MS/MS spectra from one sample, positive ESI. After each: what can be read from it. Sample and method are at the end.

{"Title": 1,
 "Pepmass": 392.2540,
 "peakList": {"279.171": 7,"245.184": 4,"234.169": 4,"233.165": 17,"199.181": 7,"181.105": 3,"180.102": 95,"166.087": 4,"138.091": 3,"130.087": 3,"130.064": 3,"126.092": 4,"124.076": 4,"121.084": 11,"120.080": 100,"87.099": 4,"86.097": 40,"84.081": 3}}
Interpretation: Tentatively Leu-Ile-Phe, CCC(C)C(NC(=O)C(N)CC(C)C)C(=O)NC(Cc1ccccc1)C(=O)O or a related isomer (C21H33N3O4, [M+H]+). Confidence 0.51. Retention 3.4 min.
Peaks: 180.102 = C10H14NO2+; 126.092 = C7H12NO+; 86.097 = C5H12N+

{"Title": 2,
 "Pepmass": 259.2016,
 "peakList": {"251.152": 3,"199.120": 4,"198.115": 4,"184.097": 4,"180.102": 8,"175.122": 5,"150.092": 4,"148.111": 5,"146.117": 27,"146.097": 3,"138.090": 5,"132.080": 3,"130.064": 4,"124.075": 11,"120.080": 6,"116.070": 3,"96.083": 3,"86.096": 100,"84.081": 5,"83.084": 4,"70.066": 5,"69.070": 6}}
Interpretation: C13H27N2O3+; most likely C13H26N2O3 as [M+H]+. No structure assigned. Class: Carboxylic acids and derivatives. Confidence 0.79. Retention 3.1 min.
Possible structures for C13H26N2O3 [M+H]+ (probability): Leu-leu-ome, COC(=O)C(CC(C)C)NC(=O)C(N)CC(C)C (9%); methyl 2-(3-isopentylureido)-3-methylpentanoate, CCC(C)C(NC(=O)NCCC(C)C)C(=O)OC (4%); CCC(C)C(NC(=O)C(N)CC(C)C)C(=O)OC (in silico) (4%); something else (83%)
Peaks: 175.122 = C11H15N2+ (C2H12O3 lost); 146.117 = C7H16NO2+; 124.075 = C7H10NO+; 86.096 = C5H12N+; 84.081 = C5H10N+; 69.070 = C5H9+

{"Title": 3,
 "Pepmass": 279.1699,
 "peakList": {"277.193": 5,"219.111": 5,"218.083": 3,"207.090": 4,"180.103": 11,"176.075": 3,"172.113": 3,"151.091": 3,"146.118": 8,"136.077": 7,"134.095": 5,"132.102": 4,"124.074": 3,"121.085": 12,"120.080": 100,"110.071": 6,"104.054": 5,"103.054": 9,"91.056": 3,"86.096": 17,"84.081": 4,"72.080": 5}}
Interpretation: Tentatively Phenylalanylisoleucine, CCC(C)C(NC(=O)C(N)Cc1ccccc1)C(=O)O or a related isomer (C15H22N2O3, [M+H]+). Class: Carboxylic acids and derivatives. Confidence 0.58. Retention 3.0 min.
Possible structures for C15H22N2O3 [M+H]+ (probability): Phenylalanylisoleucine, CCC(C)C(NC(=O)C(N)Cc1ccccc1)C(=O)O (10%); H-Phe-Leu-OH, CC(C)CC(NC(=O)C(N)Cc1ccccc1)C(=O)O (5%); something else (85%)
Peaks: 219.111 = C12H15N2O2+ (C3H8O lost); 146.118 = C7H16NO2+; 103.054 = C8H7+; 86.096 = C5H12N+; 84.081 = C5H10N+; 72.080 = C4H10N+

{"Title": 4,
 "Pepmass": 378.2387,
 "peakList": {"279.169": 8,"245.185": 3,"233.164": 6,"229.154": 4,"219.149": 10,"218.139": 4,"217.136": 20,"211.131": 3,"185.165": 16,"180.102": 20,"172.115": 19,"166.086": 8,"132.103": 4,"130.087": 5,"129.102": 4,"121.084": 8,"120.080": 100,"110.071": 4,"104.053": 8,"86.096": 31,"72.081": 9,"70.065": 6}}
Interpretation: Tentatively Phe-Leu-Val, CC(C)CC(NC(=O)C(N)Cc1ccccc1)C(=O)NC(C(=O)O)C(C)C or a related isomer (C20H31N3O4, [M+H]+). Confidence 0.52. Retention 3.2 min.
Peaks: 279.169 = C15H23N2O3+ (C5H9NO lost); 233.164 = C14H21N2O+; 229.154 = C11H21N2O3+; 219.149 = C13H19N2O+; 185.165 = C10H21N2O+; 180.102 = C10H14NO2+; 166.086 = C9H12NO2+; 86.096 = C5H12N+; 72.081 = C4H10N+; 70.065 = C4H8N+

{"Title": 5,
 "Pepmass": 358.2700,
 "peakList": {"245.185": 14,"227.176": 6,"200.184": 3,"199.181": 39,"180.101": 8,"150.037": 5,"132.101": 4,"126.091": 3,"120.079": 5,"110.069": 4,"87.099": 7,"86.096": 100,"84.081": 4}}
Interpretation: C18H36N3O4+; most likely C18H35N3O4 as [M+H]+. No structure assigned. Confidence 0.95. Retention 3.2 min.
Possible structures for C18H35N3O4 [M+H]+ (probability): Leu-leu-leu, CC(C)CC(N)C(=O)NC(CC(C)C)C(=O)NC(CC(C)C)C(=O)O (15%); Ile-Ile-Ile, CCC(C)C(N)C(=O)NC(C(=O)NC(C(=O)O)C(C)CC)C(C)CC (4%); something else (81%)
Peaks: 245.185 = C12H25N2O3+; 227.176 = C12H23N2O2+; 199.181 = C11H23N2O+; 180.101 = C10H14NO2+; 132.101 = C6H14NO2+; 86.096 = C5H12N+; 84.081 = C5H10N+

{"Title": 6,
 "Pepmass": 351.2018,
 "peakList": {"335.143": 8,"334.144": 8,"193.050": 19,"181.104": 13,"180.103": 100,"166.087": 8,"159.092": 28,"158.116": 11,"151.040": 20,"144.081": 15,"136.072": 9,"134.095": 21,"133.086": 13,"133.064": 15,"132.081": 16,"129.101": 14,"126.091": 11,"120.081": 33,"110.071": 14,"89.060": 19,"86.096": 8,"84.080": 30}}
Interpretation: Small ions: 133.086 C6H13O3+, 132.081 C9H10N+, 126.091 C7H12NO+, 110.071 C5H8N3+, 89.060 C4H9O2+, 86.096 C5H12N+, 84.080 C5H10N+. Possible markers: 89.060 (polyethylene glycol unit), 84.080 (lysine or pipecolate immonium). Retention 3.2 min.

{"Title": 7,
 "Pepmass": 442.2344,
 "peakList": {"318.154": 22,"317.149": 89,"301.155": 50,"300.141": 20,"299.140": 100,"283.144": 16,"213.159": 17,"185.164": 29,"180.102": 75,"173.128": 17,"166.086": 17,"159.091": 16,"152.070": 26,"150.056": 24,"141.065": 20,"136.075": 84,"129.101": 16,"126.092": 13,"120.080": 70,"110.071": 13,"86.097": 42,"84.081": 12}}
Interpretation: Best ion formula, uncertain: C24H32N3O5+. Confidence 0.51. Retention 3.3 min.
Peaks: 317.149 = C17H21N2O4+; 301.155 = C17H21N2O3+; 283.144 = C17H19N2O2+; 213.159 = C11H21N2O2+; 185.164 = C10H21N2O+; 180.102 = C10H14NO2+; 173.128 = C8H17N2O2+; 166.086 = C9H12NO2+; 159.091 = C10H11N2+; 152.070 = C8H10NO2+; 141.065 = C6H9N2O2+; 136.075 = C8H10NO+; 129.101 = C6H13N2O+; 110.071 = C5H8N3+; 86.097 = C5H12N+; 84.081 = C5H10N+

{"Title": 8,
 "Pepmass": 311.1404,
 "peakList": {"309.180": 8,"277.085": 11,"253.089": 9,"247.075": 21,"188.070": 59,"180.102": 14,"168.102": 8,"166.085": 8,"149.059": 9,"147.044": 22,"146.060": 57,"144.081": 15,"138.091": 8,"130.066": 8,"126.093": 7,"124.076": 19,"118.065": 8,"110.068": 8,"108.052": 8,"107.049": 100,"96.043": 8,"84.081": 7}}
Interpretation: C18H19N2O3+; most likely C18H18N2O3 as [M+H]+. No structure assigned. Confidence 0.77. Retention 3.2 min.
Possible structures for C18H18N2O3 [M+H]+ (probability): O=C(O)C(Cc1c[nH]c2ccccc12)NCc1ccc(O)cc1 (9%); O=C(O)C(Cc1c[nH]c2ccccc12)NCc1ccccc1O (9%); something else (82%)
Peaks: 247.075 = C17H11O2+ (CH8N2O lost); 188.070 = C11H10NO2+; 180.102 = C10H14NO2+; 168.102 = C9H14NO2+; 166.085 = C9H12NO2+; 149.059 = C9H9O2+; 147.044 = C9H7O2+; 146.060 = C9H8NO+; 144.081 = C10H10N+; 138.091 = C8H12NO+; 130.066 = C9H8N+; 124.076 = C7H10NO+; 118.065 = C8H8N+; 107.049 = C7H7O+; 96.043 = C5H6NO+; 84.081 = C5H10N+

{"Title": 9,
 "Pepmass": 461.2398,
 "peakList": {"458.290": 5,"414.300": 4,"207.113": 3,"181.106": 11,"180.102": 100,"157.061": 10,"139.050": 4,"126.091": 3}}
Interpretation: Formula candidates: C23H33N4O6+ (score 0.20, explains 78%). Small ions: 157.061 C6H9N2O3+. Retention 3.4 min.

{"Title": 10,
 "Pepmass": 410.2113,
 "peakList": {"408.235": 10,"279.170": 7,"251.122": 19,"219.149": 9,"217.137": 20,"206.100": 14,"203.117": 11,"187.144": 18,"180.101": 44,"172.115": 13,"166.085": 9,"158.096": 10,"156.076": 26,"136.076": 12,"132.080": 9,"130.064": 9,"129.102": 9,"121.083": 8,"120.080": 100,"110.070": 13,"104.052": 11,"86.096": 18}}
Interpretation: Best ion formula, uncertain: C20H32N3O4S+. Confidence 0.60. Retention 3.3 min.
Possible structures for C20H31N3O4S [M+H]+ (probability): Phe-Met-Ile, CCC(C)C(NC(=O)C(CCSC)NC(=O)C(N)Cc1ccccc1)C(=O)O (6%); Met-Leu-Phe acetate salt, CSCCC(N)C(=O)NC(CC(C)C)C(=O)NC(Cc1ccccc1)C(=O)O (6%); Phe-Met-Leu, CSCCC(NC(=O)C(N)Cc1ccccc1)C(=O)NC(CC(C)C)C(=O)O (5%); Leu-Met-Phe, CSCCC(NC(=O)C(N)CC(C)C)C(=O)NC(Cc1ccccc1)C(=O)O (5%); something else (78%)
Peaks: 279.170 = C15H23N2O3+; 219.149 = C13H19N2O+; 217.137 = C10H21N2OS+; 206.100 = C12H16NS+; 203.117 = C12H15N2O+; 187.144 = C9H19N2O2+; 180.101 = C10H14NO2+; 172.115 = C9H18NS+; 166.085 = C9H12NO2+; 158.096 = C11H12N+; 156.076 = C6H10N3O2+; 136.076 = C8H10NO+; 132.080 = C9H10N+; 130.064 = C9H8N+; 129.102 = C6H13N2O+; 110.070 = C5H8N3+; 104.052 = C4H10NS+; 86.096 = C5H12N+

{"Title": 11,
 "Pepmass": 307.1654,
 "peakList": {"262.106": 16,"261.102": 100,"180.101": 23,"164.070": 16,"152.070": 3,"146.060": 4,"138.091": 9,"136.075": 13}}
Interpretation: Best ion formula, uncertain: C16H23N2O4+. The call may need more than this one scan. Retention 3.1 min.

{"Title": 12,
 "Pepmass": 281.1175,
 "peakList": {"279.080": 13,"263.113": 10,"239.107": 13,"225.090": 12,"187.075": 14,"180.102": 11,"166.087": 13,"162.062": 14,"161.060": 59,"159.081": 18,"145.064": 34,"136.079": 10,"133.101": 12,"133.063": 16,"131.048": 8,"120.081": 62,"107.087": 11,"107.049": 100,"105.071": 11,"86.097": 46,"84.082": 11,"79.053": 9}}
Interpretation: Small ions: 133.101 C10H13+, 107.049 C7H7O+. Retention 3.2 min.

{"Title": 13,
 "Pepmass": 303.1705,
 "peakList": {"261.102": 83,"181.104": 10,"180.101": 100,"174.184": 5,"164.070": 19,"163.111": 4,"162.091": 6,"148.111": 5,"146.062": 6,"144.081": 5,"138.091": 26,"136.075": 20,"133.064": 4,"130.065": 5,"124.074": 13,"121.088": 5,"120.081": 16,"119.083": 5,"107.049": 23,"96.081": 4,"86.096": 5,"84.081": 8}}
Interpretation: C17H23N2O3+; most likely C17H22N2O3 as [M+H]+. No structure assigned. A better scan would help confirm this. Confidence 0.70. Retention 3.2 min.
Peaks: 180.101 = C10H14NO2+; 164.070 = C9H10NO2+; 163.111 = C11H15O+; 162.091 = C10H12NO+; 148.111 = C10H14N+; 144.081 = C10H10N+; 138.091 = C8H12NO+; 136.075 = C8H10NO+; 133.064 = C9H9O+; 130.065 = C9H8N+; 107.049 = C7H7O+; 96.081 = C6H10N+; 86.096 = C5H12N+; 84.081 = C5H10N+

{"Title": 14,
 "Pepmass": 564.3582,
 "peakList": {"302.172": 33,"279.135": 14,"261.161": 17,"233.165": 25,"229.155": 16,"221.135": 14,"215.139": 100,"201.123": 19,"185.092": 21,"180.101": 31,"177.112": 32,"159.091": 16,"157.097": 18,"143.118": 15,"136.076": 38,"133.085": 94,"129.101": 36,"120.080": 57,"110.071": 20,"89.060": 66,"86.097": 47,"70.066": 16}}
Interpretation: Composition C24H54NO13+; not identified further. A better scan would help confirm this. Confidence 0.96. Retention 3.1 min.
Peaks: 180.101 = C10H14NO2+; 177.112 = C8H17O4+; 133.085 = C6H13O3+; 89.060 = C4H9O2+

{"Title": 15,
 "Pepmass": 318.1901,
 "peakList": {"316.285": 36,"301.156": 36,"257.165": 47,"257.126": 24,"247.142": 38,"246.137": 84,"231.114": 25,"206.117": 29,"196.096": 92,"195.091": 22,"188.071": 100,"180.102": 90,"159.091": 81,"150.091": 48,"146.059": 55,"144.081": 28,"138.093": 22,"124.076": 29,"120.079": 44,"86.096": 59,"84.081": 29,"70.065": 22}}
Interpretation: Small ions: 159.091 C10H11N2+, 150.091 C9H12NO+, 124.076 C7H10NO+, 86.096 C5H12N+, 84.081 C5H10N+, 70.065 C4H8N+. Possible markers: 159.091 (tryptophan immonium), 86.096 (leucine or isoleucine immonium), 84.081 (lysine or pipecolate immonium). Retention 3.2 min.

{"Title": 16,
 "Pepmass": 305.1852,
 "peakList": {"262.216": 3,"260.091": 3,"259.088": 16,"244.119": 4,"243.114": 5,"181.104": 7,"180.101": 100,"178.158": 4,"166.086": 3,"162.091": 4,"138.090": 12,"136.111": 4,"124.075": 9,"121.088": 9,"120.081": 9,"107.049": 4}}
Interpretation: Best ion formula, uncertain: C17H25N2O3+. A better scan would help confirm this. Confidence 0.72. Retention 3.3 min.
Peaks: 180.101 = C10H14NO2+; 178.158 = C12H20N+; 138.090 = C8H12NO+; 124.075 = C7H10NO+

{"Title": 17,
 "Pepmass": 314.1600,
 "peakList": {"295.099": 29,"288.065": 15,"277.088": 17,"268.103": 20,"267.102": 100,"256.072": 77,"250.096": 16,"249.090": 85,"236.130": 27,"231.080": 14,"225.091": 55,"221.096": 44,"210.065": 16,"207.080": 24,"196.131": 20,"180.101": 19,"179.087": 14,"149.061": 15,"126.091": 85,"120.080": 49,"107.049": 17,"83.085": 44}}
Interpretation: Small ions: 126.091 C7H12NO+, 107.049 C7H7O+, 83.085 C6H11+. Retention 3.3 min.

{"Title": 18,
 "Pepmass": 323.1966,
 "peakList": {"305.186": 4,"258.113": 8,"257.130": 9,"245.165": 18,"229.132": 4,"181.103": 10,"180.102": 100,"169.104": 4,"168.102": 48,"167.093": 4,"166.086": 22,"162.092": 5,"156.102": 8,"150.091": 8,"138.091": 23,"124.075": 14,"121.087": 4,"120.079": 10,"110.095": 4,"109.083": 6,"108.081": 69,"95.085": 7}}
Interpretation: Best ion formula, uncertain: C17H27N2O4+. Confidence 0.64. Retention 3.4 min.
Peaks: 305.186 = C17H25N2O3+ (H2O lost); 245.165 = C15H21N2O+ (C2H6O3 lost); 180.102 = C10H14NO2+; 168.102 = C9H14NO2+; 166.086 = C9H12NO2+; 162.092 = C10H12NO+; 156.102 = C8H14NO2+; 150.091 = C9H12NO+; 138.091 = C8H12NO+; 124.075 = C7H10NO+; 108.081 = C7H10N+; 95.085 = C7H11+

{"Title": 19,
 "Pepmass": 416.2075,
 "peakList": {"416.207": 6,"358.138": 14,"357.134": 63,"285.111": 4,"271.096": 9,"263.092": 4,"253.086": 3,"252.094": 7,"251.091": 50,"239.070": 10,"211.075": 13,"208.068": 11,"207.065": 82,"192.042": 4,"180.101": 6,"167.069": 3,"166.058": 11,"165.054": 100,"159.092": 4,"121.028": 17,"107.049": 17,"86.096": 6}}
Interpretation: Best ion formula, uncertain: C23H30NO6+. Confidence 0.55. Retention 3.2 min.
Peaks: 416.207 = C23H30NO6+ precursor; 271.096 = C16H15O4+; 251.091 = C13H15O5+; 239.070 = C15H11O3+; 211.075 = C14H11O2+; 207.065 = C11H11O4+; 180.101 = C10H14NO2+; 165.054 = C9H9O3+; 121.028 = C7H5O2+; 107.049 = C7H7O+; 86.096 = C5H12N+

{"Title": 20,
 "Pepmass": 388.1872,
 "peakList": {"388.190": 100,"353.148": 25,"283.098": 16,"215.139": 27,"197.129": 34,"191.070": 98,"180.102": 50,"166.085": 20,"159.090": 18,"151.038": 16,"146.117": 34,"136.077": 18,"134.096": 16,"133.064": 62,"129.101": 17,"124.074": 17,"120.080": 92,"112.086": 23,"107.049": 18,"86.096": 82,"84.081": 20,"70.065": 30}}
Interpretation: Precursor loses H2O + NH3 to 353.148. Small ions: 146.117 C7H16NO2+, 134.096 C9H12N+, 112.086 C5H10N3+, 107.049 C7H7O+, 86.096 C5H12N+, 84.081 C5H10N+, 70.065 C4H8N+. Possible markers: 86.096 (leucine or isoleucine immonium), 84.081 (lysine or pipecolate immonium), 70.065 (proline immonium). Retention 3.3 min.

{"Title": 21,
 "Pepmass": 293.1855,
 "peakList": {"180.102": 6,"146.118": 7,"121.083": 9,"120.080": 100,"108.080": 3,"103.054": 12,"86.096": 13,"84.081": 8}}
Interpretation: C16H25N2O3+; most likely C16H24N2O3 as [M+H]+. No structure assigned. Confidence 0.84. Retention 3.3 min.
Possible structures for C16H24N2O3 [M+H]+ (probability): COC(=O)C(Cc1ccccc1)NC(=O)C(N)CC(C)C (6%); 2-(7-aminoheptanoylamino)-3-phenylpropanoic acid, NCCCCCCC(=O)NC(Cc1ccccc1)C(=O)O (4%); COC(=O)C(CC(C)C)NC(=O)C(N)Cc1ccccc1 (4%); something else (86%)
Peaks: 180.102 = C10H14NO2+; 146.118 = C7H16NO2+; 103.054 = C8H7+; 86.096 = C5H12N+; 84.081 = C5H10N+

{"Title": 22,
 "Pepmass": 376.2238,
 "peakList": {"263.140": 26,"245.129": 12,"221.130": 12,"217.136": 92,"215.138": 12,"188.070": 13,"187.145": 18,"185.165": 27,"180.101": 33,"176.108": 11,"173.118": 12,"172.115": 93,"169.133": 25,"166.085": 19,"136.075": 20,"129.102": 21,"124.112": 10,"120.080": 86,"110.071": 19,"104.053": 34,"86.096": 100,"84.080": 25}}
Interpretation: Best ion formula, uncertain: C20H30N3O4+. The call may need more than this one scan. Confidence 0.57. Retention 3.1 min.
Peaks: 263.140 = C17H17N3+•; 245.129 = C14H17N2O2+; 215.138 = C10H19N2O3+; 188.070 = C11H10NO2+; 187.145 = C9H19N2O2+; 185.165 = C10H21N2O+; 180.101 = C10H14NO2+; 169.133 = C9H17N2O+; 166.085 = C9H12NO2+; 136.075 = C8H10NO+; 129.102 = C6H13N2O+; 124.112 = C8H14N+; 110.071 = C5H8N3+; 86.096 = C5H12N+; 84.080 = C5H10N+

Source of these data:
Sample origin: Homo sapiens
Instrument: maXis
Study design: NIST research grade test materials of homogenized human fecal material from vegan and omnivore donors, in lyophilized and aqueous forms, were analysed by LC-MS in positive mode. Each sample was run in triplicate injections alongside blanks and pooled QC mixes.
Sample: method: positive polarity, maXis Q-TOF; material: homogenized human fecal material
Title: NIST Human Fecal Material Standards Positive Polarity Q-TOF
